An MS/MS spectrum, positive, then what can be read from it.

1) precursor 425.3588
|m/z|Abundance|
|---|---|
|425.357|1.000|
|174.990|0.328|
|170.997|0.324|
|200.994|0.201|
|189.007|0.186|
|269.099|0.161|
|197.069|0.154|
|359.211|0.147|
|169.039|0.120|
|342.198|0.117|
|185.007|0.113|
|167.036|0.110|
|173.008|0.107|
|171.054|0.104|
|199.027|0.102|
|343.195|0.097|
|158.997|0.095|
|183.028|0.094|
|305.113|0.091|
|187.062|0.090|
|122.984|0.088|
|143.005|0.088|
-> No confident formula. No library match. It comes off at 649 s.

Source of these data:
Source given for the study: environmental samples
MS platform: maXis
Preparation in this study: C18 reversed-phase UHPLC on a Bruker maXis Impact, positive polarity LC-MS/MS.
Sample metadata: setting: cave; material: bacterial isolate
Project: Cave Bacteria Metabolic Profiling
Tags: Cave Bacteria
Accession: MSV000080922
